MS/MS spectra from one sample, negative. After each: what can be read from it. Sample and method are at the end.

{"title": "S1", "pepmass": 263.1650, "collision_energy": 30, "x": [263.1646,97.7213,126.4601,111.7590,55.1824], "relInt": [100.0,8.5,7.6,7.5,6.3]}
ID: Ion formula C16H23O3-; adduct and structure open. A better scan would help confirm this. RT 68 s.

{"title": "S2", "pepmass": 401.1812, "collision_energy": 30, "x": [59.0137,69.3503,336.9702,118.2480,84.4318,105.6988], "relInt": [100.0,22.4,20.2,18.4,16.6,15.8], "label": ["C2H3O2-","","","","",""]}
ID: Ion formula C19H29O9-; adduct and structure open. A better scan would help confirm this. Confidence 0.96. The spectrum may be mixed. RT 68 s.

{"title": "S3", "pepmass": 271.1186, "collision_energy": 30, "x": [271.1201,87.0088,213.1504,183.1035,198.1748,135.0820,83.0504,148.0193,107.9248], "relInt": [100.0,37.0,22.9,21.5,18.2,18.1,17.1,16.7,15.9], "label": ["C13H19O6- precursor","C3H3O3-","","C10H15O3- (C3H4O3 lost)","","C9H11O-","C5H7O-","",""]}
ID: Ion formula C13H19O6-; adduct and structure open. A better scan would help confirm this. Confidence 0.97. The spectrum may be mixed. RT 69 s.

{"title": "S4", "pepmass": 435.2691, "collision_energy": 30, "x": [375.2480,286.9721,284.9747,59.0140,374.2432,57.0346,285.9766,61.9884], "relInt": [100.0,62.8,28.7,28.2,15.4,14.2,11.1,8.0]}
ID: Tentative composition C23H36N3O5-. What was isolated is the M+1 isotope of that ion. The spectrum may be mixed. RT 69 s.

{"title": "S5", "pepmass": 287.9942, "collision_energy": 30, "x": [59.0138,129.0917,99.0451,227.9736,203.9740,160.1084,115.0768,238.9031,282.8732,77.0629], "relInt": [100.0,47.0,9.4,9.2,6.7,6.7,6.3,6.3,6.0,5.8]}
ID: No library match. Formula: undetermined. RT 69 s.

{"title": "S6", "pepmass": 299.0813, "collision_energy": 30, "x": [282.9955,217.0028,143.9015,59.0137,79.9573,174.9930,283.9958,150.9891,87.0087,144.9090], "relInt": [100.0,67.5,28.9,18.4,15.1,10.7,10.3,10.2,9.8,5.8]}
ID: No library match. Formula: undetermined. The spectrum may be mixed. RT 69 s.

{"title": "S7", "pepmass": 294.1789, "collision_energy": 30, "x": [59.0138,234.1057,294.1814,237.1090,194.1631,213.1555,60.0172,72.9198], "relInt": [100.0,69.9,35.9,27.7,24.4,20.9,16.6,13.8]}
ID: Ion formula C17H25O4-; adduct and structure open. What was isolated is the M+1 isotope of that ion. The spectrum may be mixed. RT 69 s.

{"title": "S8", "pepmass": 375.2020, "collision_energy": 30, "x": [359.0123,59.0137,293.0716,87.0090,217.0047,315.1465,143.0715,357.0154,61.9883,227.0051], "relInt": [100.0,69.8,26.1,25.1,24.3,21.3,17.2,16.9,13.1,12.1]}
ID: Ion formula C18H31O8-; adduct and structure open. This ion alone may not settle the call. The spectrum may be mixed. RT 69 s.

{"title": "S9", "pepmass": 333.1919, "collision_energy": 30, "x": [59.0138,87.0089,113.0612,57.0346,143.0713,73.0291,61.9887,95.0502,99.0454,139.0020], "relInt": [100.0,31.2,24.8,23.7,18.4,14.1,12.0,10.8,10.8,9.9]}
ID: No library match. Candidate ion formulas, none certain: C16H29O7-, score 0.69; C17H25N4O3-, score 0.13. Under C16H29O7-: fragments: 143.0713 C7H11O3-, 113.0612 C6H9O2-, 99.0454 C5H7O2-, 95.0502 C6H7O-, 87.0089 C3H3O3-, 73.0291 C3H5O2-, 59.0138 C2H3O2-, 57.0346 C3H5O-. The spectrum may be mixed. RT 69 s.

{"title": "S10", "pepmass": 405.2126, "collision_energy": 30, "x": [59.0138,87.0090,99.0450,101.0476,158.1458,215.0598], "relInt": [100.0,27.4,21.1,21.0,19.3,17.4], "label": ["C2H3O2-","C3H3O3-","C5H7O2-","","",""]}
ID: Ion formula C19H33O9-; adduct and structure open. A better scan would help confirm this. Confidence 0.91. RT 69 s.

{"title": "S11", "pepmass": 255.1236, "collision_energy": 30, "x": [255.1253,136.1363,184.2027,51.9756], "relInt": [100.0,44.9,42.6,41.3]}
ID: Tentative composition C13H19O5-. A better scan would help confirm this. The spectrum may be mixed. RT 69 s.

{"title": "S12", "pepmass": 359.2072, "collision_energy": 30, "x": [59.0139,299.0265,342.9615,87.0090,310.8906,175.8875], "relInt": [100.0,75.0,12.3,9.0,7.7,6.5], "label": ["C2H3O2-","","","C3H3O3-","",""]}
ID: Tentative composition C18H31O7-. Confidence 0.55. The spectrum may be mixed. RT 69 s.

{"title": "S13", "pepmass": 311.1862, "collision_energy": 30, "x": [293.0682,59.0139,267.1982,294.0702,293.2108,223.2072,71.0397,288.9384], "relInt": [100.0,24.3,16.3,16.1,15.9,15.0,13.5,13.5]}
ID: Tentative composition C17H27O5-. This ion alone may not settle the call. The spectrum may be mixed. RT 70 s.

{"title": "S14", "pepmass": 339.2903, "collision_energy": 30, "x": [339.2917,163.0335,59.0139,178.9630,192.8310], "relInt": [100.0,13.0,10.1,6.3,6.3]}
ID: Tentative composition C21H39O3-. A better scan would help confirm this. The spectrum may be mixed. RT 70 s.

{"title": "S15", "pepmass": 459.2021, "charge": "1-", "collision_energy": 30, "x": [59.0138,237.1515,236.8569,131.0951,87.0088], "relInt": [100.0,57.3,29.4,21.5,21.2], "label": ["C2H3O2-","","","","C3H3O3-"]}
ID: Tentative composition C25H31O8-. Confidence 0.68. RT 70 s.

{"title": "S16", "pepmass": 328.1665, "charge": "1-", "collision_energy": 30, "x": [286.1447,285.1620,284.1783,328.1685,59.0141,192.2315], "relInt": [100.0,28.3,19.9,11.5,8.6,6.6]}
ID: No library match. Candidate ion formulas, none certain: C18H22N3O3-, score 0.66. If right, neutral C18H23N3O3, [M-H]-. Under C18H22N3O3-: fragment formulas: 286.1447 C17H20NO3-, 59.0141 C2H3O2-. Precursor loses HNCO to 285.1620. RT 70 s.

{"title": "S17", "pepmass": 289.1292, "collision_energy": 30, "x": [59.0138,289.1316,87.0082,58.0061,99.0819,60.0318,51.9243], "relInt": [100.0,39.4,22.1,18.6,14.6,14.0,12.3], "label": ["C2H3O2-","C13H21O7- precursor","C3H3O3-","","C6H11O-","",""]}
ID: Tentative composition C13H21O7-. Confidence 0.81. RT 70 s.

{"title": "S18", "pepmass": 255.1965, "collision_energy": 30, "x": [255.1980,211.1339,173.0466,123.0818,59.0139,87.0090,54.0855], "relInt": [100.0,7.9,7.1,5.5,5.1,4.8,4.5], "label": ["C15H27O3- precursor","C12H19O3- (C3H8 lost)","","C8H11O-","C2H3O2-","C3H3O3-",""]}
ID: Tentative composition C15H27O3-. Confidence 0.73. The spectrum may be mixed. RT 70 s.

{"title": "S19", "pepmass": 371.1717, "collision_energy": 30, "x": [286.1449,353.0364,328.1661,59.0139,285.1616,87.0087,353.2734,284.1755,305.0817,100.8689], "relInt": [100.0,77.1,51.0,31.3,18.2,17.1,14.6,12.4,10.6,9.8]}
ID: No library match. Formula: undetermined. Precursor loses HNCO to 328.1661. RT 70 s.

{"title": "S20", "pepmass": 287.1136, "collision_energy": 30, "x": [59.0137,129.0921,287.1144,87.0090,115.0766], "relInt": [100.0,99.0,43.3,22.1,17.0], "label": ["C2H3O2-","C7H13O2-","C13H19O7- precursor","C3H3O3-","C6H11O2-"]}
ID: Ion formula C13H19O7-; adduct and structure open. A better scan would help confirm this. Confidence 0.95. The spectrum may be mixed. RT 70 s.

{"title": "S21", "pepmass": 391.1969, "charge": "1-", "collision_energy": 30, "x": [59.0138,87.0088,358.9958,373.0075,97.0655,282.7763,270.7470,264.7820], "relInt": [100.0,52.2,45.4,38.4,23.2,22.5,21.0,20.7], "label": ["C2H3O2-","C3H3O3-","","","C6H9O-","","",""]}
ID: Tentative composition C18H31O9-. This ion alone may not settle the call. Confidence 0.85. RT 71 s.

{"title": "S22", "pepmass": 489.2125, "charge": "1-", "collision_energy": 30, "x": [149.0608,59.0139,75.0089,87.0090,61.9886,97.0659,148.1454,143.0718,103.0410], "relInt": [100.0,86.1,28.3,13.9,9.8,9.3,7.4,7.4,7.1], "label": ["C9H9O2-","C2H3O2-","C2H3O3-","C3H3O3-","","C6H9O-","","C7H11O3-","C4H7O3-"]}
ID: Tentative composition C26H33O9-. A better scan would help confirm this. Confidence 0.78. RT 71 s.

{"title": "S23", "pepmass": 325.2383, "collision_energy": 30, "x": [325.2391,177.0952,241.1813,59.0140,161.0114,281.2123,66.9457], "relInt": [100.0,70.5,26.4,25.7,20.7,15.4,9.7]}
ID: Tentative composition C19H33O4-. A better scan would help confirm this. RT 71 s.

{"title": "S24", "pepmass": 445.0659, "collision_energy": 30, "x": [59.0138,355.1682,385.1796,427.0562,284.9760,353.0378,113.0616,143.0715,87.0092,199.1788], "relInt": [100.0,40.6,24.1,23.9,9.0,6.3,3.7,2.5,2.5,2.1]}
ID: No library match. Formula: undetermined. The spectrum may be mixed. RT 71 s.

{"title": "S25", "pepmass": 389.1813, "collision_energy": 30, "x": [59.0138,87.0086,329.1600,80.9959,150.8544,135.0405,194.9030,228.0287,385.8692], "relInt": [100.0,25.9,14.8,12.6,11.6,11.5,10.9,10.5,9.8], "label": ["C2H3O2-","C3H3O3-","C16H25O7- (C2H4O2 lost)","","","","","",""]}
ID: Ion formula C18H29O9-; adduct and structure open. A better scan would help confirm this. Confidence 0.96. RT 71 s.

{"title": "S26", "pepmass": 283.1187, "collision_energy": 30, "x": [201.0262,59.0137,99.0452,83.0502,57.0346], "relInt": [100.0,69.6,61.9,42.6,31.7], "label": ["","C2H3O2-","C5H7O2-","C5H7O-","C3H5O-"]}
ID: Tentative composition C14H19O6-. A better scan would help confirm this. Confidence 0.83. The spectrum may be mixed. RT 71 s.

{"title": "S27", "pepmass": 417.1766, "collision_energy": 30, "x": [59.0138,87.0088,113.0599,266.7855,385.3596], "relInt": [100.0,23.3,15.7,10.2,10.1], "label": ["C2H3O2-","C3H3O3-","C6H9O2-","",""]}
ID: Ion formula C19H29O10-; adduct and structure open. A better scan would help confirm this. Confidence 0.96. The spectrum may be mixed. RT 71 s.

{"title": "S28", "pepmass": 415.1970, "collision_energy": 30, "x": [59.0138,87.0086,200.8368,274.7172,353.2372,138.9834,70.9404], "relInt": [100.0,24.1,13.0,12.2,12.0,11.9,11.2], "label": ["C2H3O2-","C3H3O3-","","","","",""]}
ID: Ion formula C20H31O9-; adduct and structure open. A better scan would help confirm this. Confidence 0.96. The spectrum may be mixed. RT 71 s.

{"title": "S29", "pepmass": 477.2702, "collision_energy": 30, "x": [59.0138,61.9884,99.0453,113.0607,121.0304,97.0661,87.0087,95.0515], "relInt": [100.0,57.4,15.7,13.0,12.6,12.5,10.7,10.6], "label": ["C2H3O2-","","C5H7O2-","C6H9O2-","C7H5O2-","C6H9O-","C3H3O3-",""]}
ID: Tentative composition C23H41O10-. This ion alone may not settle the call. Confidence 0.88. The spectrum may be mixed. RT 71 s.

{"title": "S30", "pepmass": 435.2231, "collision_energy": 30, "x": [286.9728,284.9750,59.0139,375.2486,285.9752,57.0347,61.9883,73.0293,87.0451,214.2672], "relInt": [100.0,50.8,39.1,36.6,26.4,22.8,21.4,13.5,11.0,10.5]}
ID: Ion formula C20H35O10-; adduct and structure open. This ion alone may not settle the call. Some main peaks are unassigned, so the spectrum may be mixed. The spectrum may be mixed. RT 71 s.

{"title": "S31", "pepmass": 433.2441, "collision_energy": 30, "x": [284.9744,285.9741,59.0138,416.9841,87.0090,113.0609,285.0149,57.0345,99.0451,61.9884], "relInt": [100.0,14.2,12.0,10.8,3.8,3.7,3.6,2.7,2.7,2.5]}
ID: Tentative composition C21H37O9-. This spectrum alone may not be enough to confirm it. Some main peaks are unassigned, so the spectrum may be mixed. The spectrum may be mixed. RT 71 s.

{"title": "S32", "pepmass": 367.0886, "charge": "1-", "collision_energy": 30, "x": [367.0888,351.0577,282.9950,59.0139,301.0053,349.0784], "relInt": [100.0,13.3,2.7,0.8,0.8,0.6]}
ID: Likely metal adduct ion. Confidence 0.60. RT 72 s.

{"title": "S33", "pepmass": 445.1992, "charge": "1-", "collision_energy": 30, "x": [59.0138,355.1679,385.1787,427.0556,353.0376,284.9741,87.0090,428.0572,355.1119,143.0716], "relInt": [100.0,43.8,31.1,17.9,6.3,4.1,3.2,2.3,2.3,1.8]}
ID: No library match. Candidate ion formulas, none certain: C21H34O8P-, score 0.85. If right, neutral C21H35O8P, [M-H]-. Under C21H34O8P-: fragments: 385.1787 C19H30O6P-, 355.1679 C18H28O5P-, 59.0138 C2H3O2-. Precursor loses C2H4O2 to 385.1787. RT 72 s.

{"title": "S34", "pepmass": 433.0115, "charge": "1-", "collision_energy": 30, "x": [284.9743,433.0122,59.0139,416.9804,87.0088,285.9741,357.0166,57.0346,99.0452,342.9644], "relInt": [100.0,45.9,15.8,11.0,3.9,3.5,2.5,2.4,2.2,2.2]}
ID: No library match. Candidate ion formulas, none certain: C12H9N4O14-, score 0.72. If right, neutral C12H10N4O14, [M-H]-. Under C12H9N4O14-: assigned ions: 284.9743 C6H5O13-, 59.0139 C2H3O2-. RT 72 s.

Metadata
Sample origin: Caenorhabditis elegans
Acquired on: Thermo Orbitrap ID-X Tribrid
Study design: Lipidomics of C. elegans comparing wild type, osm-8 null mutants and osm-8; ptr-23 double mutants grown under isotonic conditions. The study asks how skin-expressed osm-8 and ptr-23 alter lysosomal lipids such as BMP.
Time: day 1 adult
Genotype: osm-8(dr170) mutant
Material: whole worms (day 1 adults)
Medium: NGM plates with OP50, 51 mM NaCl
Method: negative mode lipidomics, C18
Study: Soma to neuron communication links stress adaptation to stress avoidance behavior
